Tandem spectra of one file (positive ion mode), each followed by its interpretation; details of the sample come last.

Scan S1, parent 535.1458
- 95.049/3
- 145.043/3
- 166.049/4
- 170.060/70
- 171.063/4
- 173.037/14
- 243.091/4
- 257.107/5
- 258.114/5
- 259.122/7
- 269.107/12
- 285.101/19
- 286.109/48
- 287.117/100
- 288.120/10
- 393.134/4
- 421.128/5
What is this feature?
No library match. Tentative formulas, best first: C29H24N2NaO7+ 0.08. It comes off at 5.0 min.

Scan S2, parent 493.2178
- 67.054/2 C5H7+
- 69.070/1 C5H9+
- 71.086/1 C5H11+
- 81.070/2 C6H9+
- 93.070/2 C7H9+
- 95.049/4 C6H7O+
- 95.085/2 C7H11+
- 97.065/1 C6H9O+
- 105.070/2 C8H9+
- 107.085/2 C8H11+
- 119.085/1 C9H11+
- 123.080/1 C8H11O+
- 131.086/1 C10H11+
- 145.101/2 C11H13+
- 157.100/1 C12H13+
- 181.047/1 C7H10NaO4+
- 197.056/2
- 205.121/1 C13H17O2+
- 207.062/2 C9H12NaO4+
- 225.088/11 C13H14NaO2+
- 226.094/1
- 232.099/1
- 233.106/1
- 245.107/17
- 246.110/2
- 279.135/5 C17H20NaO2+
- 292.102/10
- 293.105/1
- 309.145/9 C18H22NaO3+
- 323.162/1 C21H23O3+
- 365.172/2
- 383.146/2
- 449.229/10 C26H34NaO5+ (CO2 lost)
- 450.232/2
- 465.223/2 C26H34NaO6+ (CO lost)
- 493.219/100 C27H34NaO7+ (precursor)
Which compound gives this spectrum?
Ion formula C27H34NaO7+; adduct and structure open. This ion alone may not settle the call. Estimated probability 0.97. It comes off at 5.1 min.

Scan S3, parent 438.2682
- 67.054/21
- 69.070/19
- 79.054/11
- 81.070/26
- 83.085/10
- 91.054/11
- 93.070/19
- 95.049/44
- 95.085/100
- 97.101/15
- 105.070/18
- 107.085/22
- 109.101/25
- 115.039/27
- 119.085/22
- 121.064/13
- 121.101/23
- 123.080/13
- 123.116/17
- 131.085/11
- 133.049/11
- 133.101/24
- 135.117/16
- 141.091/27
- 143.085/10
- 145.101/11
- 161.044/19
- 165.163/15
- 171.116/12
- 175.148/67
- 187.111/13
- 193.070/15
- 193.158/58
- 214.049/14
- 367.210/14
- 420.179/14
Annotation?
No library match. Tentative formulas, best first: C20H40NO9+ 0.86. If right, neutral C20H36O9, [M+NH4]+. If C20H40NO9+: fragment formulas: 367.210 C20H31O6+, 193.158 C13H21O+, 193.070 C7H13O6+, 187.111 C13H15O+, 175.148 C13H19+, 171.116 C13H15+, 165.163 C12H21+, 161.044 C6H9O5+, 145.101 C11H13+, 143.085 C11H11+, 141.091 C8H13O2+, 135.117 C10H15+, 133.101 C10H13+, 133.049 C5H9O4+, 131.085 C10H11+, 123.116 C9H15+, 123.080 C8H11O+, 121.064 C8H9O+, 119.085 C9H11+, 115.039 C5H7O3+, 109.101 C8H13+, 107.085 C8H11+, 105.070 C8H9+, 97.101 C7H13+, 95.085 C7H11+, 95.049 C6H7O+, 93.070 C7H9+, 91.054 C7H7+, 83.085 C6H11+, 81.070 C6H9+, 79.054 C6H7+, 69.070 C5H9+, 67.054 C5H7+. It comes off at 5.2 min.

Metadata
Organism: Alternaria
MS platform: Q Exactive
Study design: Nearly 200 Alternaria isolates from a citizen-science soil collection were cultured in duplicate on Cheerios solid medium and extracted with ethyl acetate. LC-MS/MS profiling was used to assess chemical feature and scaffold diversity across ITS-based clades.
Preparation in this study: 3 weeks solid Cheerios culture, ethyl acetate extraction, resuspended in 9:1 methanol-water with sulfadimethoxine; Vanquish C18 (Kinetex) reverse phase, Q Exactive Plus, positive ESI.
Time: 3 weeks
Material: fungal culture extract
Extract: ethyl acetate
Method: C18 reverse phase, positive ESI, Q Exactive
Data set: Chemical and Genetic Fungal Diversity
